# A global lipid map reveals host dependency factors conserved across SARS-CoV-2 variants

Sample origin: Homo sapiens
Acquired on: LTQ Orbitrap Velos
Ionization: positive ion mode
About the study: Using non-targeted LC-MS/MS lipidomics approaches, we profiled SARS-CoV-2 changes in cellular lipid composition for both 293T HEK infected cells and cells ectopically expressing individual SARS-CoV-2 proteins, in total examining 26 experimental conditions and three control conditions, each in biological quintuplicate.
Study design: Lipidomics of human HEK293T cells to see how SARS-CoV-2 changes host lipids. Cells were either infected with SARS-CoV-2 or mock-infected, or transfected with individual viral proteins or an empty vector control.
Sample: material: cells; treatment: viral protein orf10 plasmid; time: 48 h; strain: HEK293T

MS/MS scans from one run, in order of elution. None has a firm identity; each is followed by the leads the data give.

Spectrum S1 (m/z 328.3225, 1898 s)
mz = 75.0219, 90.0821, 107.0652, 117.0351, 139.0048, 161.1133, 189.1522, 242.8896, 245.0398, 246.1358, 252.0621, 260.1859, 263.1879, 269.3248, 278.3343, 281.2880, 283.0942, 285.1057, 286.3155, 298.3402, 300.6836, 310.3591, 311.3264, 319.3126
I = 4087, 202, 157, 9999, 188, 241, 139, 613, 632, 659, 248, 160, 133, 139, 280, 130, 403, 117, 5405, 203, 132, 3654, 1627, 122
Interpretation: Best ion formula, uncertain: C20H42NO2+. Some main peaks are unassigned, so the spectrum may be mixed.

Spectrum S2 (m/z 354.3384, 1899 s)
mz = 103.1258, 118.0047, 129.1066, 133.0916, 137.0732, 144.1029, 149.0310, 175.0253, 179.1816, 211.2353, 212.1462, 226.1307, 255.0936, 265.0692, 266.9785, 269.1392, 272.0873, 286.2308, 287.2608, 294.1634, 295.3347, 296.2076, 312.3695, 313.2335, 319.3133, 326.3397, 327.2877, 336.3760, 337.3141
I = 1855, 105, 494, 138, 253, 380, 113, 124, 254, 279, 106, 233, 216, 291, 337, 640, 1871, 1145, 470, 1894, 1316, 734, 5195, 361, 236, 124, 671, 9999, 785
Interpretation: Ion formula C22H44NO2+; adduct and structure open. A better scan would help confirm this. Some main peaks are unassigned, so the spectrum may be mixed.

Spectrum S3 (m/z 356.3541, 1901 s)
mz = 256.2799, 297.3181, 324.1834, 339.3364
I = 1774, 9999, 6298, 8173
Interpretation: Ion formula C22H46NO2+; adduct and structure open. A better scan would help confirm this. Some main peaks are unassigned, so the spectrum may be mixed.

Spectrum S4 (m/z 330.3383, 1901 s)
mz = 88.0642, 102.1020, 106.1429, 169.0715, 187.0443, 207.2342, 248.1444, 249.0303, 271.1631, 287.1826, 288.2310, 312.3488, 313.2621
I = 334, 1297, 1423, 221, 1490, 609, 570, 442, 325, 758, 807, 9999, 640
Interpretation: Best ion formula, uncertain: C20H44NO2+. A better scan would help confirm this. Some main peaks are unassigned, so the spectrum may be mixed.

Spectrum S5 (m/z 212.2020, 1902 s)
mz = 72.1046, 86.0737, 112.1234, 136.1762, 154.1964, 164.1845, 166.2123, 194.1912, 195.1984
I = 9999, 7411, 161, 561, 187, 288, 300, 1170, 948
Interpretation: Best ion formula, uncertain: C13H26NO+. A better scan would help confirm this. Some main peaks are unassigned, so the spectrum may be mixed.

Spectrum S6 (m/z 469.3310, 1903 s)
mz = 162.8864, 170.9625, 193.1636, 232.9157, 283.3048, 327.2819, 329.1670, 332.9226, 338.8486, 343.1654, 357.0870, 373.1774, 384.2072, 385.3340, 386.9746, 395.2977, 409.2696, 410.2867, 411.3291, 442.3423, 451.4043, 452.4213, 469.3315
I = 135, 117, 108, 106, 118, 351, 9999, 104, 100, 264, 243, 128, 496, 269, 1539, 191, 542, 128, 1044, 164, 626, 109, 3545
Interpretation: Best ion formula, uncertain: C28H46NaO4+. A better scan would help confirm this. Some main peaks are unassigned, so the spectrum may be mixed.

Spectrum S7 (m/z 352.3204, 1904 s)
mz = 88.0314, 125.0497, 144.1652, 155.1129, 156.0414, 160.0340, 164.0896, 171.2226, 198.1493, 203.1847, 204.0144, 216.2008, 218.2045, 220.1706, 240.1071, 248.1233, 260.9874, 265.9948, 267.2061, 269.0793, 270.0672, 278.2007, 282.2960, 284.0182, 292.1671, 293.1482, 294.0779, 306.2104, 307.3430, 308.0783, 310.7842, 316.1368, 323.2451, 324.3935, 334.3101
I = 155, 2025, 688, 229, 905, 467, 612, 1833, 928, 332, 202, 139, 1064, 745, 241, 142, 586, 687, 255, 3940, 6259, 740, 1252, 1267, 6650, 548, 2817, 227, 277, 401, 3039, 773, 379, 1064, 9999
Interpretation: Best ion formula, uncertain: C20H43NNaO2+. This ion alone may not settle the call. Some main peaks are unassigned, so the spectrum may be mixed.

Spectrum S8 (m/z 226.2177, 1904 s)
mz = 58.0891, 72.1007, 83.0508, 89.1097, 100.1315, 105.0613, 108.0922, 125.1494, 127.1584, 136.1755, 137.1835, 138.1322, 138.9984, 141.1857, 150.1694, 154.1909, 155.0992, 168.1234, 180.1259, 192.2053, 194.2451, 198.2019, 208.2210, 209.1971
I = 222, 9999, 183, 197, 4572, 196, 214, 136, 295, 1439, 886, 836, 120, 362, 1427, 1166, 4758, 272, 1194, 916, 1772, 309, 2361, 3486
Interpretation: Best ion formula, uncertain: C14H28NO+. A better scan would help confirm this. Some main peaks are unassigned, so the spectrum may be mixed.

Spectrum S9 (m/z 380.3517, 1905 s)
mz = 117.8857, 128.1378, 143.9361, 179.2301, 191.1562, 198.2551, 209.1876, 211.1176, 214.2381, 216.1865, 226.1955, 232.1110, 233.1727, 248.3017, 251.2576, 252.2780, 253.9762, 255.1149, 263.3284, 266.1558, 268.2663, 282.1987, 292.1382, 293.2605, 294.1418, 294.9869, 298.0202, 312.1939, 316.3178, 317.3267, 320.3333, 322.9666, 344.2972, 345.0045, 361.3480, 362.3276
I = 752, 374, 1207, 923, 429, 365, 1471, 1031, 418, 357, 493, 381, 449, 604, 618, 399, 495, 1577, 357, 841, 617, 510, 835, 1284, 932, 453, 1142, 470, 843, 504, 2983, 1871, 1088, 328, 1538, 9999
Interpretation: Best ion formula, uncertain: C22H47NNaO2+. This ion alone may not settle the call. Some main peaks are unassigned, so the spectrum may be mixed.

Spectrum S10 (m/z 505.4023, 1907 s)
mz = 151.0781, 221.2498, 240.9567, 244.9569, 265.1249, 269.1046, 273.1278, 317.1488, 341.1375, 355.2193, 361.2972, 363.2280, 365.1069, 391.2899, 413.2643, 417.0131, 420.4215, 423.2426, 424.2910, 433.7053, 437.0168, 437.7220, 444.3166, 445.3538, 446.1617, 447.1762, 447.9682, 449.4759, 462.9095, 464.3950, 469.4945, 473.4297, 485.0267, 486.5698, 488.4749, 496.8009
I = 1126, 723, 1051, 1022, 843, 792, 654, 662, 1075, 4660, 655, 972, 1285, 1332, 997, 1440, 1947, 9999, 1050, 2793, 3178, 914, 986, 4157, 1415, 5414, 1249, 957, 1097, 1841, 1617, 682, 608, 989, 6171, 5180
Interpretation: Best ion formula, uncertain: C30H53N2O4+. A better scan would help confirm this. Some main peaks are unassigned, so the spectrum may be mixed.

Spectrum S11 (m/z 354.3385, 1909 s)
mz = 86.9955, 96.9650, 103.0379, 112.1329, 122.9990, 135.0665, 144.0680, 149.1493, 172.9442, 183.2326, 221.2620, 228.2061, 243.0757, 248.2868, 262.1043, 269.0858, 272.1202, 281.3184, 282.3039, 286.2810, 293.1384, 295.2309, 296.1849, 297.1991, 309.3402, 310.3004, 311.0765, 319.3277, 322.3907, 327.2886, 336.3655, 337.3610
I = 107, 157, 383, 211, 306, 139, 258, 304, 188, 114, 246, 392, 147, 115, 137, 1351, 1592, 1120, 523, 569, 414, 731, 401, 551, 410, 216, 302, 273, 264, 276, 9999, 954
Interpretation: Best ion formula, uncertain: C22H44NO2+. A better scan would help confirm this. Some main peaks are unassigned, so the spectrum may be mixed.

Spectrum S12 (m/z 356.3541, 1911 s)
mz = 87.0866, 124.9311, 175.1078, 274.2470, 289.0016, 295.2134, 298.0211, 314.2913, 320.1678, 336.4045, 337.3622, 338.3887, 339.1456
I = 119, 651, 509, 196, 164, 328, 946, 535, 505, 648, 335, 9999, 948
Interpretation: Ion formula C22H46NO2+; adduct and structure open. A better scan would help confirm this. Some main peaks are unassigned, so the spectrum may be mixed.

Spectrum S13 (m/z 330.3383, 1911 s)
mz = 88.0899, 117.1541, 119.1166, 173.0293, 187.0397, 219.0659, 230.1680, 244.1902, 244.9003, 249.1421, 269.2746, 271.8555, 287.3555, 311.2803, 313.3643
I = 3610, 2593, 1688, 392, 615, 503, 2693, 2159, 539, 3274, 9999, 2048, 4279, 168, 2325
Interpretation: Best ion formula, uncertain: C20H44NO2+. A better scan would help confirm this. Some main peaks are unassigned, so the spectrum may be mixed.

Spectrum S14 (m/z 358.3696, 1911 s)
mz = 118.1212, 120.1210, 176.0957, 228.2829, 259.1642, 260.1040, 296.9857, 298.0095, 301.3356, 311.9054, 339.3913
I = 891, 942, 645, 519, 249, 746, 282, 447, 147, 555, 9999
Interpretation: Best ion formula, uncertain: C22H48NO2+.

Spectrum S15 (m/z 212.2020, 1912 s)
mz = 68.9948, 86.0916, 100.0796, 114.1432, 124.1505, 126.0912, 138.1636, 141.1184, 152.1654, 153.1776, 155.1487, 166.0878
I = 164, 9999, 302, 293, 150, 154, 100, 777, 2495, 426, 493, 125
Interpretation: Ion formula C13H26NO+; adduct and structure open. A better scan would help confirm this. Some main peaks are unassigned, so the spectrum may be mixed.
